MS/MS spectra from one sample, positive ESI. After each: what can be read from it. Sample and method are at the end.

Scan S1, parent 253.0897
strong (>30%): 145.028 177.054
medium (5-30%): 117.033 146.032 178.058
Tentative formulas, best first: C13H17O3S+ (score 0.37, explains 69%). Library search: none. RT = 144 s

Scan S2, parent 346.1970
strong (>30%): 72.081 [C4H10N+] 187.108 [C8H15N2O3+]
medium (5-30%): 85.029 [C4H5O2+] 86.096 [C5H12N+] 132.102 [C6H14NO2+] 141.102 [C7H13N2O+] 170.081 [C8H12NO3+] 201.123 [C9H17N2O3+] 215.103 [C9H15N2O4+]
weak (<5%): 107.086 [C8H11+] 169.097 [C8H13N2O2+] 188.111
Tentatively Asp-Val-Leu, CC(C)CC(NC(=O)C(NC(=O)C(N)CC(=O)O)C(C)C)C(=O)O or a related isomer (C15H27N3O6, [M+H]+). RT = 136 s

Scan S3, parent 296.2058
strong (>30%): 59.050 [C3H7O+] 117.055 [C5H9O3+]
medium (5-30%): 61.040 130.050 175.097 251.149 [C11H23O6+ (C2H7N lost)]
weak (<5%): 77.060 85.028 [C4H5O2+] 136.076 149.096
Tentative composition C13H30NO6+. This spectrum alone may not be enough to confirm it. RT = 153 s

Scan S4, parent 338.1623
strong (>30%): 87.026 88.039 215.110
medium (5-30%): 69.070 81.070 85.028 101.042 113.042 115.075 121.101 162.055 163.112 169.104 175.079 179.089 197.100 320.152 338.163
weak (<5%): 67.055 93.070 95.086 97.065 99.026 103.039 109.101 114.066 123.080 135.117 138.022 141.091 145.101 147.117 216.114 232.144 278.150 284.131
Precursor loses H2O to 320.152. Tentative formulas, best first: C14H28NO6S+ (score 0.88, explains 100%). If right, neutral C14H27NO6S, [M+H]+. If C14H28NO6S+: assigned ions: 320.152 C14H26NO5S+, 215.110 C11H19O2S+, 197.100 C11H17OS+, 179.089 C11H15S+, 175.079 C8H15O2S+, 169.104 C10H17S+, 163.112 C11H15O+, 162.055 C9H8NO2+, 147.117 C11H15+, 138.022 C3H8NO3S+, 135.117 C10H15+, 123.080 C8H11O+, 121.101 C9H13+, 115.075 C6H11O2+, 113.042 C6H9S+, 103.039 C4H7O3+, 101.042 C5H9S+, 95.086 C7H11+, 88.039 C3H6NO2+, 87.026 C4H7S+, 85.028 C4H5O2+, 81.070 C6H9+, 69.070 C5H9+. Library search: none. RT = 151 s

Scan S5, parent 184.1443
strong (>30%): 114.128 [C7H16N+ (C2H2N2O lost)] 126.091 [C7H12NO+ (C2H6N2 lost)] 127.050 184.145 [C9H18N3O+ precursor]
medium (5-30%): 57.034 [C3H5O+] 57.070 [C4H9+] 67.054 [C5H7+] 70.065 [C4H8N+] 71.049 [C4H7O+] 79.054 [C6H7+] 81.070 [C6H9+] 93.070 [C7H9+ (C2H9N3O lost)] 95.085 [C7H11+ (C2H7N3O lost)] 100.112 [C6H14N+ (C3H4N2O lost)] 105.070 [C8H9+ (CH9N3O lost)] 107.085 [C8H11+ (CH7N3O lost)] 109.065 [C7H9O+ (C2H9N3 lost)] 119.085 121.101 123.080 [C8H11O+ (CH7N3 lost)] 124.076 [C7H10NO+ (C2H8N2 lost)] 125.096 [C8H13O+ (CH5N3 lost)] 125.107 [C7H13N2+ (C2H5NO lost)] 137.096 138.091 [C8H12NO+ (CH6N2 lost)] 139.112 143.118 [C7H15N2O+ (C2H3N lost)] 149.096 156.150 [C8H18N3+ (CO lost)] 165.091 166.085 167.106
weak (<5%): 55.055 [C4H7+] 83.049 [C5H7O+] 98.060 [C5H8NO+ (C4H10N2 lost)] 109.101 [C8H13+ (CH5N3O lost)]
Tentative composition C9H18N3O+. RT = 142 s.
Possible structures for C9H17N3O [M+H]+ (probability): 2-amino-4-hexyl-1,4-dihydroimidazol-5-one, CCCCCCC1N=C(N)NC1=O 6%; CCCCCC1C(=O)NC(=N)N1C (in silico) 4%; other 90%

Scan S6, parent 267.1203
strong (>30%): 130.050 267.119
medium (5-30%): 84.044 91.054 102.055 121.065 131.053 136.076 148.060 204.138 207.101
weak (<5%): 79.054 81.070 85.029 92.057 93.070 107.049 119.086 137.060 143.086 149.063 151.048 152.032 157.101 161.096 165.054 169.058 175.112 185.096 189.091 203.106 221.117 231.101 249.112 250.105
Tentative composition C12H20NaO5+. This ion alone may not settle the call. RT = 137 s

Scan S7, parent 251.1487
strong (>30%): 59.050 [C3H7O+] 117.055
medium (5-30%): 177.055 187.111 233.117
weak (<5%): 77.060 145.028 145.101 215.106
Tentative composition C12H19N4O2+. This spectrum alone may not be enough to confirm it. RT = 154 s.
Possible structures for C12H18N4O2 [M+H]+ (probability): CC(=CCCO)N(C=O)Cc1cnc(C)nc1N 16%; CCC(=O)C(C)N(C=O)Cc1cnc(C)nc1N (in silico) 3%; other 81%

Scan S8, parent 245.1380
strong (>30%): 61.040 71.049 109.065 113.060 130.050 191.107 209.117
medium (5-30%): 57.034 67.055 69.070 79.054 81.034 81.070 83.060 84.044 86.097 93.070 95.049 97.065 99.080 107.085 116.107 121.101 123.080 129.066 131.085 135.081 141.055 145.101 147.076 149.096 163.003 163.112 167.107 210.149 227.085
Precursor loses 2 H2O to 209.117, 3 H2O to 191.107, C6H10O4 to 99.080. Low-mass fragments fit 141.055 C7H9O3+, 121.101 C9H13+, 116.107 C6H14NO+, 109.065 C7H9O+, 107.085 C8H11+, 97.065 C6H9O+, 95.049 C6H7O+, 93.070 C7H9+, 86.097 C5H12N+, 84.044 C4H6NO+, 83.060 C4H7N2+, 81.070 C6H9+, 81.034 C5H5O+, 79.054 C6H7+, 71.049 C4H7O+, 69.070 C5H9+, 67.055 C5H7+, 57.034 C3H5O+. Often a marker: 84.044 (glutamate or glutamine fragment); isomers are possible. Formula: undetermined. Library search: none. RT = 139 s

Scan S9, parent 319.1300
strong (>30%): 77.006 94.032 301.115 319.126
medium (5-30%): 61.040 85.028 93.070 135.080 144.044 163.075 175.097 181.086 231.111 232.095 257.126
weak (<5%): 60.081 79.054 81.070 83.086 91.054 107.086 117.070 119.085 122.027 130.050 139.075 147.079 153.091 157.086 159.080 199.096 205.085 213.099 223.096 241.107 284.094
Low-mass fragments fit 130.050 C5H8NO3+, 119.085 C9H11+, 117.070 C9H9+, 107.086 C8H11+, 93.070 C7H9+, 91.054 C7H7+, 85.028 C4H5O2+, 83.086 C6H11+, 81.070 C6H9+, 79.054 C6H7+, 60.081 C3H10N+. Often a marker: 85.028 (the acylcarnitine marker); isomers are possible. Formula: undetermined. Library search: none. RT = 146 s

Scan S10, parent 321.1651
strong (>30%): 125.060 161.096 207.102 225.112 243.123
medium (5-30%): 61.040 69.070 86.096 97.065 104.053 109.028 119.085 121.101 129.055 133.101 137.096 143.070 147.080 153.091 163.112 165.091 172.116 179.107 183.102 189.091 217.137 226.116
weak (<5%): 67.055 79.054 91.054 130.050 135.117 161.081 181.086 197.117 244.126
Tentative formulas, best first: C13H25N2O7+ (score 0.55, explains 93%). If right, neutral C13H24N2O7, [M+H]+. If C13H25N2O7+: peaks explained: 243.123 C12H19O5+, 225.112 C12H17O4+, 207.102 C12H15O3+, 197.117 C11H17O3+, 189.091 C12H13O2+, 183.102 C10H15O3+, 181.086 C10H13O3+, 179.107 C11H15O2+, 165.091 C10H13O2+, 163.112 C11H15O+, 161.096 C11H13O+, 161.081 C7H13O4+, 153.091 C9H13O2+, 147.080 C10H11O+, 143.070 C7H11O3+, 137.096 C9H13O+, 135.117 C10H15+, 133.101 C10H13+, 130.050 C5H8NO3+, 129.055 C6H9O3+, 125.060 C7H9O2+, 121.101 C9H13+, 119.085 C9H11+, 109.028 C6H5O2+, 97.065 C6H9O+, 91.054 C7H7+, 86.096 C5H12N+, 79.054 C6H7+, 69.070 C5H9+, 67.055 C5H7+. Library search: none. RT = 149 s

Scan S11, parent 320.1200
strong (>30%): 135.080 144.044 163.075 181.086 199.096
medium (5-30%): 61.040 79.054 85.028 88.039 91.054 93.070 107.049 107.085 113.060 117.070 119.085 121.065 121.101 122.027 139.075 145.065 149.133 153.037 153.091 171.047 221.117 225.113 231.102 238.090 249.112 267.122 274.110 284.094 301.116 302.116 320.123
Low-mass fragments fit 119.085 C9H11+, 117.070 C9H9+, 107.085 C8H11+, 93.070 C7H9+, 91.054 C7H7+, 88.039 C3H6NO2+, 85.028 C4H5O2+, 79.054 C6H7+. Often a marker: 91.054 (benzyl or tropylium); isomers are possible. Formula: undetermined. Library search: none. RT = 145 s

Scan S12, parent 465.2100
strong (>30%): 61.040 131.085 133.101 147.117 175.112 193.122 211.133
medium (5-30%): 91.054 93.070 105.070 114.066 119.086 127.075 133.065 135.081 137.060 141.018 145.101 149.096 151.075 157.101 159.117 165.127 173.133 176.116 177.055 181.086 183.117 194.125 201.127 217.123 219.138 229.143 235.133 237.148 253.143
Low-mass fragments fit 173.133 C13H17+, 159.117 C12H15+, 157.101 C12H13+, 149.096 C10H13O+, 147.117 C11H15+, 145.101 C11H13+, 135.081 C9H11O+, 133.101 C10H13+, 131.085 C10H11+, 119.086 C9H11+, 105.070 C8H9+, 93.070 C7H9+, 91.054 C7H7+. Tentative formulas, best first: C19H33N2O11+ (score 0.14, explains 100%). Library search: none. RT = 143 s

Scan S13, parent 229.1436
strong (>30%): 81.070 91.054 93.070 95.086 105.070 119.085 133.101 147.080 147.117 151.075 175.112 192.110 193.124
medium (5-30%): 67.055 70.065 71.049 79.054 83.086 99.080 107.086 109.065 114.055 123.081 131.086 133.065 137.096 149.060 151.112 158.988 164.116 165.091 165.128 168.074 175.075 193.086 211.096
Precursor loses 3 H2O to 175.112, CH2O2 + H2O to 165.128, C6H10O4 to 83.086. Low-mass fragments fit 165.128 C11H17O+, 151.112 C10H15O+, 137.096 C9H13O+, 123.081 C8H11O+, 109.065 C7H9O+, 107.086 C8H11+, 95.086 C7H11+, 93.070 C7H9+, 83.086 C6H11+, 81.070 C6H9+, 79.054 C6H7+, 71.049 C4H7O+, 70.065 C4H8N+, 67.055 C5H7+. Often a marker: 70.065 (proline immonium); isomers are possible. Formula: undetermined. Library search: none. RT = 163 s

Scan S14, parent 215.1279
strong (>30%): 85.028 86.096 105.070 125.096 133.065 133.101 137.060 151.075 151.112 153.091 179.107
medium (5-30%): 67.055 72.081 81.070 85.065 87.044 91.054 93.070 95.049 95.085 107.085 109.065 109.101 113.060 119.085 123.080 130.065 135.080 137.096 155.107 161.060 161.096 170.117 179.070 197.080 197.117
Precursor loses H2O to 197.117, 2 H2O to 179.107, C2H4O2 to 155.107, CH2O2 + H2O to 151.112. Low-mass fragments fit 130.065 C9H8N+, 109.101 C8H13+, 107.085 C8H11+, 95.085 C7H11+, 93.070 C7H9+, 87.044 C4H7O2+, 86.096 C5H12N+, 85.065 C5H9O+, 85.028 C4H5O2+, 81.070 C6H9+, 72.081 C4H10N+, 67.055 C5H7+. Often a marker: 130.065 (indole methylene), 86.096 (leucine or isoleucine immonium); isomers are possible. Formula: undetermined. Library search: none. RT = 152 s

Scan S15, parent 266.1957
strong (>30%): 84.044 [C4H6NO+] 87.044 [C4H7O2+] 91.054 [C7H7+] 130.050 [C5H8NO3+]
medium (5-30%): 59.050 [C3H7O+] 61.040 70.065 [C4H8N+] 85.028 [C4H5O2+] 93.070 [C7H9+] 102.055 [C4H8NO2+] 109.065 [C7H9O+] 119.085 [C9H11+] 121.065 [C8H9O+] 129.066 131.053 131.085 [C10H11+] 133.101 [C10H13+] 136.076 [C8H10NO+] 143.085 [C11H11+] 145.085 [C7H13O3+] 148.060 151.075 157.101 175.112 185.096 189.091 203.106 203.127 [C10H19O4+ (C2H9NO lost)] 207.102 231.101 248.165 249.109
weak (<5%): 95.085 [C7H11+] 105.070 [C8H9+] 147.077 221.118
Tentative composition C12H28NO5+. This ion alone may not settle the call. RT = 144 s

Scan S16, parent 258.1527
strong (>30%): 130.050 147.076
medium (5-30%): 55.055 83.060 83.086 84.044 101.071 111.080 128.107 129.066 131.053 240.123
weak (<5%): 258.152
The ion is C12H21N2O4+. Class: Carboxylic acids and derivatives. What was isolated is the M+1 isotope of that ion. RT = 155 s

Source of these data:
Organism: Homo sapiens
MS platform: Q Exactive
Preparation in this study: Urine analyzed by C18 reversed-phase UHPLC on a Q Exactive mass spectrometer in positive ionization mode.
Clinical group: type 1 diabetes
Method: C18 RP-UHPLC positive mode, Q Exactive
Material: urine
Dataset: SEED Grants - - Urine
